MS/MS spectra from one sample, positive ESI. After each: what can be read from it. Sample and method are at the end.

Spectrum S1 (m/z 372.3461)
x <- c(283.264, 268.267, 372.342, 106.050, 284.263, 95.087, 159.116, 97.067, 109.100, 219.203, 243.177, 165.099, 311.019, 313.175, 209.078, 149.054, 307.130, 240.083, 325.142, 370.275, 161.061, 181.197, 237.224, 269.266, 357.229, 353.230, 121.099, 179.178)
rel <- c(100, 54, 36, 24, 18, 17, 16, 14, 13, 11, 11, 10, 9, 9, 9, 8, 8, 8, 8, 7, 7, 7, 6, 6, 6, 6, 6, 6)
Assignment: Tentative composition C22H46NO3+. RT 391 s.
Peak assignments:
m/z 283.264 C18H35O2+ loss of C4H11NO
m/z 181.197 C13H25+ loss of C9H21NO3
m/z 179.178 C13H23+ loss of C9H23NO3
m/z 159.116 C12H15+
m/z 106.050 C3H8NO3+

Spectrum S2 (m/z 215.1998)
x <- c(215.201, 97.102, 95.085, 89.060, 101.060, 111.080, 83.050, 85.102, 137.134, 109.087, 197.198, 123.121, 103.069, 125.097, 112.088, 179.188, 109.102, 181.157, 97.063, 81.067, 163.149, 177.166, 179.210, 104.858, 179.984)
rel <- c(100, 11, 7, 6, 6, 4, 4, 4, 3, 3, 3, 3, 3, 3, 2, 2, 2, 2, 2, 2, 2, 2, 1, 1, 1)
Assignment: C13H27O2+; most likely C13H26O2 as [M+H]+. No structure assigned. RT 392 s.
Peak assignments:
m/z 215.201 precursor
m/z 163.149 C12H19+ loss of CH8O2
m/z 137.134 C10H17+ loss of C3H10O2
m/z 111.080 C7H11O+ loss of C6H16O
m/z 109.102 C8H13+ loss of C5H14O2
m/z 101.060 C5H9O2+ loss of C8H18
m/z 97.102 C7H13+ loss of C6H14O2
m/z 95.085 C7H11+ loss of C6H16O2
m/z 85.102 C6H13+ loss of C7H14O2
m/z 83.050 C5H7O+ loss of C8H20O

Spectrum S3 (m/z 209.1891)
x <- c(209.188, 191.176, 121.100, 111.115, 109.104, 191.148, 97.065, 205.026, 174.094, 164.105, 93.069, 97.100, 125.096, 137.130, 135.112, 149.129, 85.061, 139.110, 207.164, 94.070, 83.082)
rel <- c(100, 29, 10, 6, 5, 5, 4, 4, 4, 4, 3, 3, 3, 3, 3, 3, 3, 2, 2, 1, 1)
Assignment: The ion is C14H25O+. This scan alone may not settle the call. RT 392 s.

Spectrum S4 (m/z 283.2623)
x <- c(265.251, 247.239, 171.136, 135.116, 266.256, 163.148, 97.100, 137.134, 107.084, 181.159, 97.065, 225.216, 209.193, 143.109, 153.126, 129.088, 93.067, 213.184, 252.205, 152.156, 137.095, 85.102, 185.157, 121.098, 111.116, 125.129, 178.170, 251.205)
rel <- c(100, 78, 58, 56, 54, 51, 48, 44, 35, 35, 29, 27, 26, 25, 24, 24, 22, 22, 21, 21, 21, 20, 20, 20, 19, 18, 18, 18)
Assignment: The ion is C18H35O2+. RT 392 s.

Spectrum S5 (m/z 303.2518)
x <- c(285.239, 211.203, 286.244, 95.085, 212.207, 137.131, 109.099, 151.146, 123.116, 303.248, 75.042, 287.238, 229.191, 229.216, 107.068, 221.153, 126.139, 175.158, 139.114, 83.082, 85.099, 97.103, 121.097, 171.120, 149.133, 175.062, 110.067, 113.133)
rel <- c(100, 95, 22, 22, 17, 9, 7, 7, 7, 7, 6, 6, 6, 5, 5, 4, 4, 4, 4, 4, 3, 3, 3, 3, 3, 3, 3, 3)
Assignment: The ion is C17H35O4+. This scan alone may not settle the call. Much of the strong signal is not assigned to this ion. RT 393 s.

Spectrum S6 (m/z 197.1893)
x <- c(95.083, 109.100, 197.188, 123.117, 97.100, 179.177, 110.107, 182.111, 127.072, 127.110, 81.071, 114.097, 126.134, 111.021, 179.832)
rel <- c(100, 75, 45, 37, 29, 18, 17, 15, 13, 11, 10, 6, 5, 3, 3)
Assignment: The ion is C13H25O+. This scan alone may not settle the call. RT 394 s.

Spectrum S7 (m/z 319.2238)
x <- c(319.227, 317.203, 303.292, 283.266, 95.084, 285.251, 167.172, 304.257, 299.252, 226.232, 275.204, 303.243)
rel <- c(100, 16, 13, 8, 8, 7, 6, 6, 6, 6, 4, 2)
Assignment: Tentative composition C20H31O3+. This scan alone may not settle the call. RT 394 s.

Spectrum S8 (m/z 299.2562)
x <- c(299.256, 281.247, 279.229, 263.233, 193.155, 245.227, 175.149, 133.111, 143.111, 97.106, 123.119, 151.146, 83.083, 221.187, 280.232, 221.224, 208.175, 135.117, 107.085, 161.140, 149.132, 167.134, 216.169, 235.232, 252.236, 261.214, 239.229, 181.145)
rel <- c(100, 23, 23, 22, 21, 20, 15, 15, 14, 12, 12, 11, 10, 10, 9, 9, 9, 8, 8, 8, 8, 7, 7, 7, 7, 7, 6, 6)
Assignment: A weak lead: FA 18:1;O, C18H34O3, [M+H]+. RT 395 s.

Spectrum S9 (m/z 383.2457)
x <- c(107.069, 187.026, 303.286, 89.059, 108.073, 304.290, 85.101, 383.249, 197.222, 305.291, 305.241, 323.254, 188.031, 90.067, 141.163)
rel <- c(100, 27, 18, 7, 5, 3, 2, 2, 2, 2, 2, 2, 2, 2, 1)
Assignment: [M+H]+ of C18H38O6S; probably 2-(2-tetradecoxyethoxy)ethyl hydrogen sulfate, CCCCCCCCCCCCCCOCCOCCOS(=O)(=O)O or a near isomer. Class: Organic sulfuric acids and derivatives. RT 396 s.
Candidates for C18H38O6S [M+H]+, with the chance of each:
2-(2-tetradecoxyethoxy)ethyl hydrogen sulfate, CCCCCCCCCCCCCCOCCOCCOS(=O)(=O)O 0.75
something else 0.25
Peak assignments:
m/z 383.249 precursor
m/z 187.026 C4H11O6S+ loss of C14H28
m/z 107.069 C4H11O3+
m/z 89.059 C4H9O2+

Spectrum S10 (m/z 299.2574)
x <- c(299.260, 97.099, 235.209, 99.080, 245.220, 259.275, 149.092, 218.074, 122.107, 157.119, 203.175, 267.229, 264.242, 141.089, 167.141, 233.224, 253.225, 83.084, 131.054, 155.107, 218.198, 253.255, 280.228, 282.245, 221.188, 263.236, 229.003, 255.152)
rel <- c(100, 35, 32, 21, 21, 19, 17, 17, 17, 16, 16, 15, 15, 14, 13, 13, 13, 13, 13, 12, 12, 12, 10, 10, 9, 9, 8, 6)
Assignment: The ion is C18H35O3+. Much of the strong signal is not assigned to this ion. RT 397 s.

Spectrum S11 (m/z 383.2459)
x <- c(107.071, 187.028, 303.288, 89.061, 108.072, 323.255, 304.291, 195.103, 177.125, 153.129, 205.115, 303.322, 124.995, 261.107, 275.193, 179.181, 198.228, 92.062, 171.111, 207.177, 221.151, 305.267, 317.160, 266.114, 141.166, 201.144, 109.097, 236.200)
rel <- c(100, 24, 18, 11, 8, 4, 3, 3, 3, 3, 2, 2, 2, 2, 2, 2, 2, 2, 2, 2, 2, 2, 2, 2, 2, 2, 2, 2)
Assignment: [M+H]+ of C18H38O6S; probably 2-(2-tetradecoxyethoxy)ethyl hydrogen sulfate, CCCCCCCCCCCCCCOCCOCCOS(=O)(=O)O or a near isomer. Class: Organic sulfuric acids and derivatives. RT 398 s.
Candidates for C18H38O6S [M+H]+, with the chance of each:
2-(2-tetradecoxyethoxy)ethyl hydrogen sulfate, CCCCCCCCCCCCCCOCCOCCOS(=O)(=O)O 0.73
something else 0.27
Peak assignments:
m/z 303.288 C18H39O3+ loss of SO3
m/z 187.028 C4H11O6S+ loss of C14H28
m/z 107.071 C4H11O3+
m/z 89.061 C4H9O2+

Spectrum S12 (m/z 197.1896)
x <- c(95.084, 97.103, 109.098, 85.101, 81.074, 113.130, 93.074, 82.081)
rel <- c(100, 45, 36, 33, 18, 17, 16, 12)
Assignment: The ion is C13H25O+. This scan alone may not settle the call. Much of the strong signal is not assigned to this ion. RT 398 s.

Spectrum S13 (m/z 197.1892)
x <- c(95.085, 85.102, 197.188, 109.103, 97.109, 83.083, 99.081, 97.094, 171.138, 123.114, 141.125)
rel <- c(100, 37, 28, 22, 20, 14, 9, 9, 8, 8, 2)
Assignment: C13H25O+; most likely C13H26O2 as [M+H-H2O]+. No structure assigned. This scan alone may not settle the call. RT 400 s.
Candidates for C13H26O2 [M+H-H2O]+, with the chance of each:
Tridecanoic acid, CCCCCCCCCCCCC(=O)O 0.26
something else 0.74
Peak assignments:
m/z 197.188 precursor
m/z 99.081 C6H11O+ loss of C7H14
m/z 95.085 C7H11+ loss of C6H14O
m/z 85.102 C6H13+ loss of C7H12O

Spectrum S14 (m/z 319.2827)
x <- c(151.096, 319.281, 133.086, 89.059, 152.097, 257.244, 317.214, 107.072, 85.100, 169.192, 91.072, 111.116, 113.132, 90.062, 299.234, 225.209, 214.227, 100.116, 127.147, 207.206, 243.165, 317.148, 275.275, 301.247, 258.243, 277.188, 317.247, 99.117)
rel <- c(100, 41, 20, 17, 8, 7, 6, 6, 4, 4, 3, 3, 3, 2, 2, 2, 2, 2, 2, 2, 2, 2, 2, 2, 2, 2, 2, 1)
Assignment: C18H39O4+; most likely C18H38O4 as [M+H]+. No structure assigned. Class: Organooxygen compounds. RT 403 s.
Candidates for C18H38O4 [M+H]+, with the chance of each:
Triethylene Glycol Monododecyl Ether, CCCCCCCCCCCCOCCOCCOCCO 0.30
something else 0.70
Peak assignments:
m/z 319.281 precursor
m/z 151.096 C6H15O4+ loss of C12H24

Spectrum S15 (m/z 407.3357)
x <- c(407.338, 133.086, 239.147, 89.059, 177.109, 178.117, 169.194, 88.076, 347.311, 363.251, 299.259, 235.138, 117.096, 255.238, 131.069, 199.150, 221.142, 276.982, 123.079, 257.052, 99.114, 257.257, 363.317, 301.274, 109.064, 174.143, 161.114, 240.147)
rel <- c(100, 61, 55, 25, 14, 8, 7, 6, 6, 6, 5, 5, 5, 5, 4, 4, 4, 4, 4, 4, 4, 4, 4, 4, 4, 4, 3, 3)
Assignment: [M+H]+ of C22H46O6; probably Laureth-5, CCCCCCCCCCCCOCCOCCOCCOCCOCCO or a near isomer. Class: Organooxygen compounds. RT 403 s.
Candidates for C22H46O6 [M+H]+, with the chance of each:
Laureth-5, CCCCCCCCCCCCOCCOCCOCCOCCOCCO 0.43
CCCCCCCCC(C)CCOCCOCCOCCOCCOCCO 0.04
something else 0.53
Peak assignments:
m/z 407.338 precursor
m/z 301.274 C18H37O3+ loss of C4H10O3
m/z 239.147 C10H23O6+ loss of C12H24
m/z 169.194 C12H25+
m/z 131.069 C6H11O3+
m/z 109.064 C7H9O+

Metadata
Source: Homo sapiens
Instrument: maXis
Preparation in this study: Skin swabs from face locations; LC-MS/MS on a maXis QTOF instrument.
Time: day 1, 24 hours after first use
Treatment: Colgate facial cleanser
Material: facial skin swab
Project: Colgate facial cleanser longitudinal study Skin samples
Keywords: Facial cleanser, skin, temporal
